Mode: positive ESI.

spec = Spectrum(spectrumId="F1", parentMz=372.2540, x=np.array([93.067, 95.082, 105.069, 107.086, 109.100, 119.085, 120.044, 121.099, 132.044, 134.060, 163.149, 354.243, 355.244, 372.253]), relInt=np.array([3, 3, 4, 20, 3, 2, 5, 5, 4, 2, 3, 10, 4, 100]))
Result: Precursor loses H2O to 354.243. Fragments with one fitting formula: 163.149 C12H19+, 107.086 C8H11+. Retention 25.2 min.

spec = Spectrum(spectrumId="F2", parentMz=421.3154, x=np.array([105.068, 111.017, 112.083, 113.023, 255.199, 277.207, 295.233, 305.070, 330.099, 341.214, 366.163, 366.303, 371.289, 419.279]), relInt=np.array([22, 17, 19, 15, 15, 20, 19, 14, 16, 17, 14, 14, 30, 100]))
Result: Fragments with one fitting formula: 111.017 C4H3N2O2+. Retention 25.4 min.

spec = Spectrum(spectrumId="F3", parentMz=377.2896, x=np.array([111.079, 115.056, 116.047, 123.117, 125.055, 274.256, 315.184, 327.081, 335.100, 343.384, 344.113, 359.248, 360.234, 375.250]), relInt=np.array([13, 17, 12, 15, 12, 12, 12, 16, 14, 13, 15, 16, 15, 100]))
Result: Unassigned. Retention 25.5 min.

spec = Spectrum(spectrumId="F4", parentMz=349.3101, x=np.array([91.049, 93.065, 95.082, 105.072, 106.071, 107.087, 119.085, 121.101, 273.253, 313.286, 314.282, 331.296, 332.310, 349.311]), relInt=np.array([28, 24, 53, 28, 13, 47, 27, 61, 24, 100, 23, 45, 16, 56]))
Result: Ion formula probably C23H41O2+. Confidence 0.84. Retention 25.8 min.
Assigned peaks: 349.311 = precursor | 331.296 = C23H39O+ (H2O lost) | 313.286 = C23H37+ (2 H2O lost) | 273.253 = C20H33+ (C3H8O2 lost) | 121.101 = C9H13+ | 119.085 = C9H11+ | 107.087 = C8H11+

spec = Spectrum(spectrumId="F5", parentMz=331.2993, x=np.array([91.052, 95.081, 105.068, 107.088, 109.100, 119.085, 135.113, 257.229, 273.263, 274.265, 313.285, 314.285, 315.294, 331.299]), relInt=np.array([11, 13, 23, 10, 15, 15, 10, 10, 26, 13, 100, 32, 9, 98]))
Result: Ion formula probably C23H39O+. Another ion of the same compound would help confirm this. Confidence 0.81. Retention 25.8 min.
Assigned peaks: 331.299 = precursor | 313.285 = C23H37+ (H2O lost) | 119.085 = C9H11+ | 109.100 = C8H13+ | 105.068 = C8H9+

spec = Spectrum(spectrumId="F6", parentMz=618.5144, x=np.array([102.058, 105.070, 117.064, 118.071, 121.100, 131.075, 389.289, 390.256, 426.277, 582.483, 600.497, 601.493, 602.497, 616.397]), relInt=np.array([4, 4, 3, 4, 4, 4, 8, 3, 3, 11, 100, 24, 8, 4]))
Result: Ion formula probably C38H68NO5+. Confidence 0.58. Retention 25.9 min.
Assigned peaks: 600.497 = C38H66NO4+ (H2O lost) | 582.483 = C38H64NO3+ (2 H2O lost)

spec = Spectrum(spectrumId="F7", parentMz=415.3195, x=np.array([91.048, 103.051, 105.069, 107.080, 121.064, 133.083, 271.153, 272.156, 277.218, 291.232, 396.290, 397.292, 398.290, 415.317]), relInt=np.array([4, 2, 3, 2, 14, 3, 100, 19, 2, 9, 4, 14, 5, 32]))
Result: Ion formula probably C27H43O3+. A better scan would help confirm this. Some main peaks are unassigned, so the spectrum may be mixed. Retention 26.0 min.

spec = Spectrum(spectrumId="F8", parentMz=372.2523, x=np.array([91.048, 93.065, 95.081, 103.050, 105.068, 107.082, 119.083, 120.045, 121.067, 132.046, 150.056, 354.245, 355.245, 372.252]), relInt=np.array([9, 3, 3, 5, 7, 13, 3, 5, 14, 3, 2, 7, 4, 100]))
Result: Unassigned. Retention 26.0 min.

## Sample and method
Organism or sample type: Streptomyces
Acquired on: micrOTOF-Q II
Study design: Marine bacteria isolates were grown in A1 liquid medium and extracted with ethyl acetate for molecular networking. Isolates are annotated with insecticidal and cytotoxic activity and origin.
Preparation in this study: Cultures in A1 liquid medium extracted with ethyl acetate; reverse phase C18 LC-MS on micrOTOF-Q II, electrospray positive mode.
Run details: extract: ethyl acetate; setting: deep sea; insecticidal activity class: C; method: C18 reverse phase, ESI positive, micrOTOF-Q II; medium: A1 liquid medium; material: bacterial culture extract
Dataset: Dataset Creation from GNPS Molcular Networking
Tags: Marine, Bacteria
Repository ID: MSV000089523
